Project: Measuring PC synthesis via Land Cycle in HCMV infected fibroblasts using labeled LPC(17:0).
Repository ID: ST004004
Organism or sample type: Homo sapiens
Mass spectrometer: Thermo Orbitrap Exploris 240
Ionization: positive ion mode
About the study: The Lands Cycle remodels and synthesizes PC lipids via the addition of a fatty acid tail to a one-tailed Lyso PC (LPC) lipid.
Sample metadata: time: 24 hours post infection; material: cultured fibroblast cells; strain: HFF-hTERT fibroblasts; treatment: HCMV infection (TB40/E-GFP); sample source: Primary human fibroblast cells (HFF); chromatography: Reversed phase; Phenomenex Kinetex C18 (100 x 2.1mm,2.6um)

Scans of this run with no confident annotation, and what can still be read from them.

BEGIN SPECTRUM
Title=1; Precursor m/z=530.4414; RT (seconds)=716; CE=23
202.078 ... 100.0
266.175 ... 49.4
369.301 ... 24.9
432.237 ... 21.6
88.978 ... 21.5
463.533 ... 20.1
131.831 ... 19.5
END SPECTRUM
Tentative composition C30H60NO6+.

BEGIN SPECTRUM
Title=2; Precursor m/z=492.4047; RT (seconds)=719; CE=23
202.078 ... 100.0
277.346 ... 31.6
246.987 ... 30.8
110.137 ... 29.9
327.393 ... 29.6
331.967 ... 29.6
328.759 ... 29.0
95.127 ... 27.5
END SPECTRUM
Tentative composition C30H54NO4+. A better scan would help confirm this. Much of the strong signal is not assigned to this ion.

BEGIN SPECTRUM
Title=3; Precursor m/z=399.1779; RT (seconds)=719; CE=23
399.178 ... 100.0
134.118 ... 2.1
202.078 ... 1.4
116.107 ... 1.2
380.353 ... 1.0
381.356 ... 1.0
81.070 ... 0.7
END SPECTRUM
Tentative composition C21H28NaO6+. Another ion of the same compound would help confirm this.

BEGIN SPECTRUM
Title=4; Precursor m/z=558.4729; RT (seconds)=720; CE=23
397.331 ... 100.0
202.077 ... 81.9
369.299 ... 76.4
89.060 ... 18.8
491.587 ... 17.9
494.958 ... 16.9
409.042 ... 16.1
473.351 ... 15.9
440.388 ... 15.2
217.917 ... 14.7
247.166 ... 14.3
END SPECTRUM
C32H64NO6+; most likely C32H60O6 as [M+NH4]+. No structure assigned.
Peaks: 369.299 C22H41O4+ | 397.331 C24H45O4+ | 440.388 C30H50NO+
Candidates for C32H60O6 [M+NH4]+, with the chance of each: 2,2-bis(octanoyloxymethyl)butyl decanoate, CCCCCCCCCC(=O)OCC(CC)(COC(=O)CCCCCCC)COC(=O)CCCCCCC: 8% | none of these: 92%

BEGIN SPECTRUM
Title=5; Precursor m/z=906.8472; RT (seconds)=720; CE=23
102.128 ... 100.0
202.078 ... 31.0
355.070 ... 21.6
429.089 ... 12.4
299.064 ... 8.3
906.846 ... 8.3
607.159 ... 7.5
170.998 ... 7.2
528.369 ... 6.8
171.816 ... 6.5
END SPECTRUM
Tentative composition C57H112NO6+. Class: Glycerolipids.

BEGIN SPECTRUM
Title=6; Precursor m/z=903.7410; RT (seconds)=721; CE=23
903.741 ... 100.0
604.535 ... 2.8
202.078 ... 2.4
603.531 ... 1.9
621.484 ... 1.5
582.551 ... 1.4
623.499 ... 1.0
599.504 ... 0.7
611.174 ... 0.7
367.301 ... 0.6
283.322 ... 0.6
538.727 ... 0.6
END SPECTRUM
Tentative composition C57H100NaO6+.
Peaks: 599.504 C39H67O4+ | 603.531 C37H72NaO4+ | 621.484 C39H66NaO4+ | 623.499 C39H68NaO4+ | 903.741 precursor

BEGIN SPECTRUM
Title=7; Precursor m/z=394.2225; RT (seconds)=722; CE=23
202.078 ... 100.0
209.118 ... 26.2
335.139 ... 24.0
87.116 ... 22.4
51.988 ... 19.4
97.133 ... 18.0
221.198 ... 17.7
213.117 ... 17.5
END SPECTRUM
Tentative composition C21H32NO6+. A better scan would help confirm this.
Peaks: 87.116 C6H15+ | 209.118 C12H17O3+

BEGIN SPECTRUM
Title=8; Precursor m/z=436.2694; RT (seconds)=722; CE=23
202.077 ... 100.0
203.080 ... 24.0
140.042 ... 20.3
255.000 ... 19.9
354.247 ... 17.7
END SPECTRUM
Tentative composition C24H38NO6+. A better scan would help confirm this.

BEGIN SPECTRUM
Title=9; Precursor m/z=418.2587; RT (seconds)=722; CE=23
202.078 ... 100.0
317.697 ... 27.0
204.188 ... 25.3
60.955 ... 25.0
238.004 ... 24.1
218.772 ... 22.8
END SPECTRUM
Tentative composition C24H36NO5+. Another ion of the same compound would help confirm this.

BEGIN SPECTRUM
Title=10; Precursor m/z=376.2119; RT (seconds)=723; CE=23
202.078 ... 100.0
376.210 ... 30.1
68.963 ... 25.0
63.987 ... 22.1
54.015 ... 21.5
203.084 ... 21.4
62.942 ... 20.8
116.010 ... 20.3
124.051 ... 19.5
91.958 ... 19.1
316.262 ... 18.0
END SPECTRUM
Tentative composition C21H30NO5+. A better scan would help confirm this.

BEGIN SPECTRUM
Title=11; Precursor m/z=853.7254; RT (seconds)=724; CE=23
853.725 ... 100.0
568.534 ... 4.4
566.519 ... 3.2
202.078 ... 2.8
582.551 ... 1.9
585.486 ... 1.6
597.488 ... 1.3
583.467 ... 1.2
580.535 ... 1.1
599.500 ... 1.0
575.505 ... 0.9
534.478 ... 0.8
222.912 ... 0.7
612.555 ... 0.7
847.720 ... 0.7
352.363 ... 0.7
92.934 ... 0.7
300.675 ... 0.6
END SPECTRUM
Composition C53H98NaO6+; not identified further. Another ion of the same compound would help confirm this.

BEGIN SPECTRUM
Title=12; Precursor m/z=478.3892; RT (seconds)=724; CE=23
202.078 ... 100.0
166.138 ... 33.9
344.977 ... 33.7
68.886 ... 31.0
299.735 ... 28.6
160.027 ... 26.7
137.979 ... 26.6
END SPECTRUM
Tentative composition C29H52NO4+. A better scan would help confirm this. Much of the strong signal is not assigned to this ion. The spectrum may be mixed.

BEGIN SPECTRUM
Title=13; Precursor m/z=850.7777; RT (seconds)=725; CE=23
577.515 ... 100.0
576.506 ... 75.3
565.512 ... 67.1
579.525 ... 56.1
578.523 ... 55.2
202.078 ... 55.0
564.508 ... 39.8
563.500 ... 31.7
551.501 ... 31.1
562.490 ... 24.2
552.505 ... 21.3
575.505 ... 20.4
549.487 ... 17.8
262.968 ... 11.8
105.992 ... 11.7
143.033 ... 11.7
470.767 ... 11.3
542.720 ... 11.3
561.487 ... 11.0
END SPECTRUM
Tentative composition C53H102NO6+. The selected precursor is its M+2 isotope peak.

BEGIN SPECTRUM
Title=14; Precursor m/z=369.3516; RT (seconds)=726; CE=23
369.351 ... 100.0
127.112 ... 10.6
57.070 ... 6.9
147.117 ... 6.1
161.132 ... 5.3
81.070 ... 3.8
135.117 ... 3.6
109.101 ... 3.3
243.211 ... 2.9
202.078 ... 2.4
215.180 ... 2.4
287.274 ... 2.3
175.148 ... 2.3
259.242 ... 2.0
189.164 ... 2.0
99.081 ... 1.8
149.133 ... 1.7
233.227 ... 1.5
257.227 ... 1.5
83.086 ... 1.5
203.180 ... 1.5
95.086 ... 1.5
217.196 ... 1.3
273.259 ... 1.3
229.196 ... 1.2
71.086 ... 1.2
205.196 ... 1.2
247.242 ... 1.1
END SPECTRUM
Composition C27H45+; not identified further.
Peaks: 57.070 C4H9+ | 71.086 C5H11+ | 81.070 C6H9+ | 83.086 C6H11+ | 95.086 C7H11+ | 109.101 C8H13+ | 135.117 C10H15+ | 147.117 C11H15+ | 149.133 C11H17+ | 161.132 C12H17+ | 175.148 C13H19+ | 189.164 C14H21+ | 203.180 C15H23+ | 205.196 C15H25+ | 215.180 C16H23+ | 229.196 C17H25+ | 233.227 C17H29+ | 243.211 C18H27+ | 247.242 C18H31+ | 257.227 C19H29+ | 259.242 C19H31+ | 287.274 C21H35+ | 369.351 precursor

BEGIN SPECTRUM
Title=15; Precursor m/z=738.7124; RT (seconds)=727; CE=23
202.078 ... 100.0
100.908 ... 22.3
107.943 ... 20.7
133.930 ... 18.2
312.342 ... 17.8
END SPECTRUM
Tentative composition C50H92NO2+.

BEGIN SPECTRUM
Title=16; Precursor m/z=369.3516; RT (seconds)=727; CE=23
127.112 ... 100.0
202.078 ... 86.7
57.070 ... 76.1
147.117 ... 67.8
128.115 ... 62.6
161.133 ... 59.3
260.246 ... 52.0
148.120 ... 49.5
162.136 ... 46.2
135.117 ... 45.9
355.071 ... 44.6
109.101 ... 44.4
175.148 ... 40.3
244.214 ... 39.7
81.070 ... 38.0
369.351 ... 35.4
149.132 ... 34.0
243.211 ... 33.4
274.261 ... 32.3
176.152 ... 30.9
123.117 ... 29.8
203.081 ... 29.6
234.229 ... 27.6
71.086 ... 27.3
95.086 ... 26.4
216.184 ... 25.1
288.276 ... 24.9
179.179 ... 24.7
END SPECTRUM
Tentative composition C27H45+. A better scan would help confirm this. Much of the strong signal is not assigned to this ion.

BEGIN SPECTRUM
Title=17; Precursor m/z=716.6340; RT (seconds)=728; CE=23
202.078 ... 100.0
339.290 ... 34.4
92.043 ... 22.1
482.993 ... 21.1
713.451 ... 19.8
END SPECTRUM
Tentatively the lipid CE 22:5 (C49H78O2, [M+NH4]+). A better scan would help confirm this.

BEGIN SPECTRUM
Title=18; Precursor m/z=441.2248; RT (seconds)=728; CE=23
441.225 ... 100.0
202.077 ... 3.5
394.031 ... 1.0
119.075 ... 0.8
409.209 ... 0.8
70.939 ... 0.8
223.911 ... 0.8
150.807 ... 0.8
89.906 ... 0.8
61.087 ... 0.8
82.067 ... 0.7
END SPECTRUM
Tentative composition C24H34NaO6+. Another ion of the same compound would help confirm this.

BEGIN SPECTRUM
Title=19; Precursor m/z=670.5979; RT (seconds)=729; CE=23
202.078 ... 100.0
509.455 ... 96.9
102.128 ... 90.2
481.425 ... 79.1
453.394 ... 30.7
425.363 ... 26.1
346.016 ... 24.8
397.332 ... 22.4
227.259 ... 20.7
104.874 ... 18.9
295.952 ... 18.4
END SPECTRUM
Composition C40H80NO6+; not identified further. Class: Glycerolipids.
Peaks: 397.332 C24H45O4+ | 425.363 C26H49O4+ | 453.394 C28H53O4+ | 481.425 C30H57O4+ | 509.455 C32H61O4+
